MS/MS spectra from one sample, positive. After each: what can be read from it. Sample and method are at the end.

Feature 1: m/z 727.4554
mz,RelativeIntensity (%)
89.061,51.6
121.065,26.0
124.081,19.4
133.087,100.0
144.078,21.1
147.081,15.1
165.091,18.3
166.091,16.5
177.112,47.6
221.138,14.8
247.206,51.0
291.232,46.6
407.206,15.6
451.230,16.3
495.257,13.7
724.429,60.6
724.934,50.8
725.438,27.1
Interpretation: Low-mass fragments fit 89.061 C4H9O2+. Observed at 416 s.

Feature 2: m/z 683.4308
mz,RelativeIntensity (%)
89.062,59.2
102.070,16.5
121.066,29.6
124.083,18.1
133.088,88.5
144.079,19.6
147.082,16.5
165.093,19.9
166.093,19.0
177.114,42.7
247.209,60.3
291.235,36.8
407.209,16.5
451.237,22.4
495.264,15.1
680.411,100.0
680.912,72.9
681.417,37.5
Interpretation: Tentative composition C35H64NaO11+. This scan alone may not settle the call. Observed at 419 s.

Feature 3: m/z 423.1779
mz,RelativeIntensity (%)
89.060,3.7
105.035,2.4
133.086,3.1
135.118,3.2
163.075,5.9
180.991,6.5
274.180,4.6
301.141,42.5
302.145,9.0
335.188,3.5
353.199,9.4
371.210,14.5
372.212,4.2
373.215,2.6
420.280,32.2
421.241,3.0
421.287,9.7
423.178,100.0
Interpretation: Low-mass fragments fit 135.118 C10H15+, 89.060 C4H9O2+. Observed at 432 s.

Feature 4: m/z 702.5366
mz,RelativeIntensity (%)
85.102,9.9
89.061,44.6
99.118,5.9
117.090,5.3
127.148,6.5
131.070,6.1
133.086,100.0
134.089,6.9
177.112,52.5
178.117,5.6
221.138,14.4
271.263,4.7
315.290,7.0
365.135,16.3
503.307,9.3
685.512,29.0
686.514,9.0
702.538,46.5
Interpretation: Tentatively CCCCCCCCCCCCCOCCOCCOCCOCCOCCOCCOCCOCCOCCOCCOCCO or a related isomer (C35H72O12, [M+NH4]+). Likely class: Organooxygen compounds. Observed at 434 s.
Assigned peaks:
- 85.102 C6H13+
- 89.061 C4H9O2+
- 99.118 C7H15+
- 117.090 C6H13O2+
- 127.148 C9H19+
- 131.070 C6H11O3+
- 133.086 C6H13O3+
- 177.112 C8H17O4+
- 221.138 C10H21O5+
- 271.263 C17H35O2+
- 315.290 C19H39O3+
- 503.307 C22H47O12+
- 685.512 C35H73O12+ (NH3 lost)
- 702.538 C35H76NO12+ (precursor)
Structure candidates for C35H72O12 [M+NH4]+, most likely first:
- 41% CCCCCCCCCCCCCOCCOCCOCCOCCOCCOCCOCCOCCOCCOCCOCCO
- 7% CC(C)CCCCCCCCCCOCCOCCOCCOCCOCCOCCOCCOCCOCCOCCOCCO
- 52% other

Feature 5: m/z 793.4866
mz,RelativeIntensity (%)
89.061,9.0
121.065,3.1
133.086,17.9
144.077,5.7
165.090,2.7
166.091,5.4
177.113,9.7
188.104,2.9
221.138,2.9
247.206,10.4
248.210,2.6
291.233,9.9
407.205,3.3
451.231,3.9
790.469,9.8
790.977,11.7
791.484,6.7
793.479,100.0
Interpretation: Low-mass fragments fit 89.061 C4H9O2+. Observed at 417 s.

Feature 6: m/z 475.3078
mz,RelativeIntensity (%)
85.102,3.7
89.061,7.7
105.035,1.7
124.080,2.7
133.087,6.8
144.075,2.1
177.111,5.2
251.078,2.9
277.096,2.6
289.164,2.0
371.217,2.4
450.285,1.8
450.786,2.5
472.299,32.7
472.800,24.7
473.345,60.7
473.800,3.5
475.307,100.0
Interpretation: Low-mass fragments fit 89.061 C4H9O2+, 85.102 C6H13+. Observed at 433 s.

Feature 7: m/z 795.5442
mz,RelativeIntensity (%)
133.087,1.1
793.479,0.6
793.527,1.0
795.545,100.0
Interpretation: Composition C39H80NaO14+; not identified further. This ion alone may not settle the call. Observed at 435 s.

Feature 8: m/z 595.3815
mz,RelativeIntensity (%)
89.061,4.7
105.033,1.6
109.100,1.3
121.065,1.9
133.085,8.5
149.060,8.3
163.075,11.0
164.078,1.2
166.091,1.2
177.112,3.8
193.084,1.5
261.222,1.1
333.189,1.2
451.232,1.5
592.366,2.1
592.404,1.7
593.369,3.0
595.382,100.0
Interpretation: Tentative composition C31H56NaO9+. This ion alone may not settle the call. Observed at 431 s.
Assigned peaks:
- 105.033 C7H5O+
- 121.065 C8H9O+
- 149.060 C9H9O2+
- 163.075 C10H11O2+
- 261.222 C18H29O+
- 451.232 C22H36NaO8+
- 595.382 C31H56NaO9+ (precursor)

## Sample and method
Source: Homo sapiens
Instrument: maXis
Study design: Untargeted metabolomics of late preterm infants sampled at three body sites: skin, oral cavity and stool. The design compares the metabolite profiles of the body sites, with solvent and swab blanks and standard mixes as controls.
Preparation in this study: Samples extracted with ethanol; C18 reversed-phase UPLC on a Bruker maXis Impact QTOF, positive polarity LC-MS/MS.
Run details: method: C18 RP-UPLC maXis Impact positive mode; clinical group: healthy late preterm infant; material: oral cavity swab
